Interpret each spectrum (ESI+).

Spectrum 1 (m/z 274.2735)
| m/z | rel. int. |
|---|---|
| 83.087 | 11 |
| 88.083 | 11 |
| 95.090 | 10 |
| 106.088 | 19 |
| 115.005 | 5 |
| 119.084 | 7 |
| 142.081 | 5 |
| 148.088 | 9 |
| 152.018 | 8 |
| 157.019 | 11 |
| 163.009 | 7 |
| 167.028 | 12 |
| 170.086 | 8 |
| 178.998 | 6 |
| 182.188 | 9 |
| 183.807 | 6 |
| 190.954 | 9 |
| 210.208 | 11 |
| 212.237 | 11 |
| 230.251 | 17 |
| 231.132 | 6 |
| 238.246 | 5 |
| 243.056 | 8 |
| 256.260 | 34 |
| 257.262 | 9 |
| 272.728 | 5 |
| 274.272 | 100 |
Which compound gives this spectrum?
Best ion formula, uncertain: C16H36NO2+. RT 5.6 min.

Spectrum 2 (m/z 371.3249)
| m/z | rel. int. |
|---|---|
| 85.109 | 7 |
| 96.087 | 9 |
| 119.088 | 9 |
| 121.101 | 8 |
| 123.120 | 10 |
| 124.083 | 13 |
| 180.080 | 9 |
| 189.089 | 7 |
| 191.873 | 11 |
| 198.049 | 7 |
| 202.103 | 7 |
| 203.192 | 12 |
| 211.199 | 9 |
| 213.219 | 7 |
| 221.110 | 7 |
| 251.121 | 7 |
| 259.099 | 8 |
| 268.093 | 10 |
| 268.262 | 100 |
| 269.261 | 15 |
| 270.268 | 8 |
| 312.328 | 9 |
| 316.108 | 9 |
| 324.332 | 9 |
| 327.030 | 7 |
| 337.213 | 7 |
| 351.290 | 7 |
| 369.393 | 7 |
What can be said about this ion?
Low-mass fragments fit 121.101 C9H13+. Ranked ion formulas (unconfirmed): C21H43N2O3+ 0.11. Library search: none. RT 6.1 min.

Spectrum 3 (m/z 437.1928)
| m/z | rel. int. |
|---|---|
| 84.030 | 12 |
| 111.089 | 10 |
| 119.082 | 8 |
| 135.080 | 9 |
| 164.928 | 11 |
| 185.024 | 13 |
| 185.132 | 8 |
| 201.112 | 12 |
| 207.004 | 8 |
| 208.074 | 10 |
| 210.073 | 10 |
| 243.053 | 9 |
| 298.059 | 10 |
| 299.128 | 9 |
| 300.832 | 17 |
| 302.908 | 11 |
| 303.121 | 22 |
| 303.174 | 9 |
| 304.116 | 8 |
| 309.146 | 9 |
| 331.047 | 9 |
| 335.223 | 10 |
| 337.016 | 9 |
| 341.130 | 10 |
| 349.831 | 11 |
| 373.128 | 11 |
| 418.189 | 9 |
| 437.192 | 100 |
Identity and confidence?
Best ion formula, uncertain: C24H30NaO6+. RT 6.1 min.

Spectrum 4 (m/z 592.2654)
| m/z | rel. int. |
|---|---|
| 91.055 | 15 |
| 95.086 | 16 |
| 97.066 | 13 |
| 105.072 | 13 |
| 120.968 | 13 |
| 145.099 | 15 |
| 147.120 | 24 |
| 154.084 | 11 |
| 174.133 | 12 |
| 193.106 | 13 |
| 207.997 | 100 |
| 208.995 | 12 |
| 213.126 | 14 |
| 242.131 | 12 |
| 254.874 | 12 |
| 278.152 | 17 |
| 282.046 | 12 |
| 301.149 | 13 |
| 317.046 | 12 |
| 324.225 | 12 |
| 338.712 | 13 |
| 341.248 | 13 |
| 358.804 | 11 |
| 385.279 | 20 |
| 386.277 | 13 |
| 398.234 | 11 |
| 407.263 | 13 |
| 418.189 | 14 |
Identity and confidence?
Low-mass fragments fit 97.066 C6H9O+, 95.086 C7H11+, 91.055 C7H7+. No confident formula. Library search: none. RT 6.5 min.

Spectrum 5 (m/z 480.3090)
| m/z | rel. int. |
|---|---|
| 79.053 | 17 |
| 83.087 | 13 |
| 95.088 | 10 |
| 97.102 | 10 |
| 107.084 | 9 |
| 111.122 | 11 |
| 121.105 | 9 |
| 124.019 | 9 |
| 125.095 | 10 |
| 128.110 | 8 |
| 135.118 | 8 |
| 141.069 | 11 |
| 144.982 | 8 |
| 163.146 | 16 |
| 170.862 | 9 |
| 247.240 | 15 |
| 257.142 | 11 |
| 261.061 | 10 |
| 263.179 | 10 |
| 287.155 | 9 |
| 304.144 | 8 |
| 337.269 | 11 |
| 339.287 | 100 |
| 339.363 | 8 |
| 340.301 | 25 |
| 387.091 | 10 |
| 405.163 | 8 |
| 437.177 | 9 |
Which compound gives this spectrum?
Ion formula C23H47NO7P+; adduct and structure open. RT 6.8 min.

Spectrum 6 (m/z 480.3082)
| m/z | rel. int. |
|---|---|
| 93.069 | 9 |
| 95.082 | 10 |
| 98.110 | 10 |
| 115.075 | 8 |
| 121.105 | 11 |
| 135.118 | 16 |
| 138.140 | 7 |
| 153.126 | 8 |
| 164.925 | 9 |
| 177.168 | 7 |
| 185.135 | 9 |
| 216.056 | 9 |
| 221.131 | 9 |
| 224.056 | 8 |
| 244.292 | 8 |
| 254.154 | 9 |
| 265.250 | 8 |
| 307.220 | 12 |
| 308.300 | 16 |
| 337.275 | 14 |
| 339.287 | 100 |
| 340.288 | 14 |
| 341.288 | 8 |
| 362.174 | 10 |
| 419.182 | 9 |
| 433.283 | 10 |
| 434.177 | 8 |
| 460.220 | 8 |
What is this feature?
Ion formula C23H47NO7P+; adduct and structure open. RT 6.8 min.

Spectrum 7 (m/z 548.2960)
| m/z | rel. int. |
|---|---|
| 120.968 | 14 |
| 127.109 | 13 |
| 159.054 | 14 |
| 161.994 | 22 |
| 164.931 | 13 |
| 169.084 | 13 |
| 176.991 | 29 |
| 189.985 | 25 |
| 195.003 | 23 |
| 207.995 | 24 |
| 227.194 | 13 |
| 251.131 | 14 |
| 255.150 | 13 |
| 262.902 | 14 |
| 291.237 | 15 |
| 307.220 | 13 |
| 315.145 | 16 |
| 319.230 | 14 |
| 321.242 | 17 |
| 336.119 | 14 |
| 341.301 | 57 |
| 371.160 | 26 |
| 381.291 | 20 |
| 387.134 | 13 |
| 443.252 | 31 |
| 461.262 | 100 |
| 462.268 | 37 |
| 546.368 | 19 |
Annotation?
Ion formula C24H48NNaO9P+; adduct and structure open. RT 7.4 min.

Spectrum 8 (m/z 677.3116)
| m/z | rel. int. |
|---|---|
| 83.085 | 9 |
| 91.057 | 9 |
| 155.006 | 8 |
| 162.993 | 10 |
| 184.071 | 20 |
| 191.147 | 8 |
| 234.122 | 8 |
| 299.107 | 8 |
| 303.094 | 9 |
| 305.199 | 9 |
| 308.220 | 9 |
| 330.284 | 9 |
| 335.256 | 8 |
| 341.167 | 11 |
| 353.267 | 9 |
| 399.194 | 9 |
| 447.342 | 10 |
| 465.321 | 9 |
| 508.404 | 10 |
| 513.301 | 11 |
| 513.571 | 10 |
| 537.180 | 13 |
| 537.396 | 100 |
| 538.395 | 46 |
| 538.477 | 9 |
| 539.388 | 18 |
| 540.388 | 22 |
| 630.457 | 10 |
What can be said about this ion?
Low-mass fragments fit 83.085 C6H11+. No confident formula. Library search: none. RT 9.5 min.

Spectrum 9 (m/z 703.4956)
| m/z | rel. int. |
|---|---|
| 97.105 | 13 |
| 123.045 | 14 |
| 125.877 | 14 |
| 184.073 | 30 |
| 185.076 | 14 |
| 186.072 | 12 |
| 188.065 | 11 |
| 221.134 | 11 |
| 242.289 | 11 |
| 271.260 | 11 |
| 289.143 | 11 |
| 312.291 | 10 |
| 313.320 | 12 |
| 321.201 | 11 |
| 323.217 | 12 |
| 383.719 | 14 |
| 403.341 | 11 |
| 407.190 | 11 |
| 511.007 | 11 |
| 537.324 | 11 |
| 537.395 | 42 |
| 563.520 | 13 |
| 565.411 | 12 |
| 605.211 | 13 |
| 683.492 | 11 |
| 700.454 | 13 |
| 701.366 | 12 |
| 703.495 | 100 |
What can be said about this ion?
Losses from the precursor: HF to 683.492. No confident formula. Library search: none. RT 9.6 min.

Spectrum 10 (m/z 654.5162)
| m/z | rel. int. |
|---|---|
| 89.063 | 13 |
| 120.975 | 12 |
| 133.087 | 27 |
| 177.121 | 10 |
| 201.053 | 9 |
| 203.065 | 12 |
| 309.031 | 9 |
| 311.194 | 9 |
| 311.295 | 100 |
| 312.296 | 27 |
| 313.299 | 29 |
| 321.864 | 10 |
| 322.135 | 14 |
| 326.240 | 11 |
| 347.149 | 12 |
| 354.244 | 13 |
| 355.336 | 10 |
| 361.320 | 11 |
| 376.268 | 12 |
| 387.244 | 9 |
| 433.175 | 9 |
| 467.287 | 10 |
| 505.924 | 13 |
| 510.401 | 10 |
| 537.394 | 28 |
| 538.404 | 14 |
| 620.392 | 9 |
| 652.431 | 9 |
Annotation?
Likely formula C34H68O10 ([M+NH4]+, ion C34H72NO10+). RT 9.6 min.

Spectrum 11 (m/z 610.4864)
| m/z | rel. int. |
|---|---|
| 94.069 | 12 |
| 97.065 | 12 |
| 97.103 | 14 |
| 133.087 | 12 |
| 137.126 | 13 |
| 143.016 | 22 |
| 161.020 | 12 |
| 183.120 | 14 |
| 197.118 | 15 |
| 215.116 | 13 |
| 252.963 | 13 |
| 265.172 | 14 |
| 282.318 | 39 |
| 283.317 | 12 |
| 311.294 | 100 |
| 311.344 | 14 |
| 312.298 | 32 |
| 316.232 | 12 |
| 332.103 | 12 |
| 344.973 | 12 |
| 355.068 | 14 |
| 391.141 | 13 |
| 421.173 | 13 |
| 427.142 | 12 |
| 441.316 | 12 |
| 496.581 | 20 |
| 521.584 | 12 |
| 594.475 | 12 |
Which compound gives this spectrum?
Low-mass fragments fit 133.087 C6H13O3+, 97.065 C6H9O+. No confident formula. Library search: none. RT 9.7 min.

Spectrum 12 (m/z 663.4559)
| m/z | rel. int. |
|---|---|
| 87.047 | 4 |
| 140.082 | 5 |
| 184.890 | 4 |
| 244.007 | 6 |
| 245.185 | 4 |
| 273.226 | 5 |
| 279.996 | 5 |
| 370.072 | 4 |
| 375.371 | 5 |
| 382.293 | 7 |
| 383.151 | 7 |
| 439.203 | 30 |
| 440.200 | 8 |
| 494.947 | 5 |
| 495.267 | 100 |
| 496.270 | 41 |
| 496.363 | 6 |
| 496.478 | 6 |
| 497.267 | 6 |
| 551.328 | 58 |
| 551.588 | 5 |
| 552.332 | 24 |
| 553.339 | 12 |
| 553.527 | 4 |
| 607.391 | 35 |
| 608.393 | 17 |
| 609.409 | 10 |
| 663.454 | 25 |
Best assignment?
[M+H]+ of C42H63O4P, probably Tris(2,4-di-tert-butylphenyl)phosphate, CC(C)(C)c1ccc(OP(=O)(Oc2ccc(C(C)(C)C)cc2C(C)(C)C)Oc2ccc(C(C)(C)C)cc2C(C)(C)C)c(C(C)(C)C)c1. Class: Organic phosphoric acids and derivatives. Confidence 0.80. RT 10.4 min.
Candidates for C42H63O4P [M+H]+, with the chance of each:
- Tris(2,4-di-tert-butylphenyl)phosphate, CC(C)(C)c1ccc(OP(=O)(Oc2ccc(C(C)(C)C)cc2C(C)(C)C)Oc2ccc(C(C)(C)C)cc2C(C)(C)C)c(C(C)(C)C)c1: 0.80
- other: 0.20
Fragment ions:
- 439.203 C26H32O4P+
- 495.267 C30H40O4P+ loss of C12H24
- 551.328 C34H48O4P+ loss of C8H16
- 607.391 C38H56O4P+ loss of C4H8
- 609.409 C38H58O4P+ loss of C4H6
- 663.454 precursor

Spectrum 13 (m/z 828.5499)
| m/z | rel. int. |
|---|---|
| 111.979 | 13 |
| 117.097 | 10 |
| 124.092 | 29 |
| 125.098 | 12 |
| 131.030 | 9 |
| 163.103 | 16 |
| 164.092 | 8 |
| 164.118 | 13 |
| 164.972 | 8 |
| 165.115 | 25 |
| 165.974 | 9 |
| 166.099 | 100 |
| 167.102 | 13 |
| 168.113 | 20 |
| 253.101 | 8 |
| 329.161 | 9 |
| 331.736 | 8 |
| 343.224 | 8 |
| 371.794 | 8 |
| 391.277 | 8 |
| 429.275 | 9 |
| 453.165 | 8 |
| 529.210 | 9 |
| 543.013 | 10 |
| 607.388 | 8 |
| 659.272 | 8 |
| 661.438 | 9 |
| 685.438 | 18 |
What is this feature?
Low-mass fragments fit 168.113 C8H14N3O+. No confident formula. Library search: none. RT 10.4 min.

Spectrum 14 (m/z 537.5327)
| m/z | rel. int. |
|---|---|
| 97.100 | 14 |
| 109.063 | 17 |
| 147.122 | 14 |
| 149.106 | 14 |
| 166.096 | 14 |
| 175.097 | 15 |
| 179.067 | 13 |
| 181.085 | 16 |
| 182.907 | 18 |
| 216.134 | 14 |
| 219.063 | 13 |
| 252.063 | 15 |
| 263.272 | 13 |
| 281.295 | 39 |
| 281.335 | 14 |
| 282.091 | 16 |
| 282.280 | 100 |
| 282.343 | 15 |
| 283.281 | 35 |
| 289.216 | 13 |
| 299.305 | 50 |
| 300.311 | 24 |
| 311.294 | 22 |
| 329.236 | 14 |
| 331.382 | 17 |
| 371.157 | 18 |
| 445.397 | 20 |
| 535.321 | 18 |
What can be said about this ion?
Best ion formula, uncertain: C34H69N2O2+. The call may need more than this one scan. Some main peaks are unassigned, so the spectrum may be mixed. RT 10.9 min.

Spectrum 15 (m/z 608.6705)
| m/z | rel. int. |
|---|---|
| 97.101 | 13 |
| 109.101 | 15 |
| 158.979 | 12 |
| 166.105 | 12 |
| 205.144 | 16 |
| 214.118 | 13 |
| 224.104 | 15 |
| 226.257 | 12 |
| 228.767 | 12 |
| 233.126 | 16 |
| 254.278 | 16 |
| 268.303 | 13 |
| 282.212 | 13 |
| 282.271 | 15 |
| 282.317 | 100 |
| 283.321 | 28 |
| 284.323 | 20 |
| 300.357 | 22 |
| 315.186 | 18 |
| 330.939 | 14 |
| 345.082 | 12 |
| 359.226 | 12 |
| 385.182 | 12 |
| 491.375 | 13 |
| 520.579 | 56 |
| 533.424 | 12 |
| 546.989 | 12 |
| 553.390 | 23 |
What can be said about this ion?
Best ion formula, uncertain: C41H86NO+. Some main peaks are unassigned, so the spectrum may be mixed. RT 11.1 min.

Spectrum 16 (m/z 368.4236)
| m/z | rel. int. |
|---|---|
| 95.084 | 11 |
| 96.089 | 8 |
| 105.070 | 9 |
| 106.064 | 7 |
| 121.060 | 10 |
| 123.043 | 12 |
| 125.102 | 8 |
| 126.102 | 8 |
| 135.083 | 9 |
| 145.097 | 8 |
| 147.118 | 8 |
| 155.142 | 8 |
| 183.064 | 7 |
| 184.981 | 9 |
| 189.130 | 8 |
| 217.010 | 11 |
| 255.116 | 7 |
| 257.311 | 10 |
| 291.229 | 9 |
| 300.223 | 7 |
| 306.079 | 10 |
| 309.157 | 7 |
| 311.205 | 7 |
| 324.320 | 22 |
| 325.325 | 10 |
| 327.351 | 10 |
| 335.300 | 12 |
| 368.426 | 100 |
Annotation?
Low-mass fragments fit 147.118 C11H15+, 145.097 C6H13N2O2+, 106.064 C7H8N+, 105.070 C8H9+. No confident formula. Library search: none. RT 12.7 min.

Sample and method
Species: Mus musculus
Mass spectrometer: maXis
This injection: method: extraction methanol-water (1:1); C18 positive ESI; health: healthy; genotype: germ free; sex: female; extract: methanol-water (1:1)
Title: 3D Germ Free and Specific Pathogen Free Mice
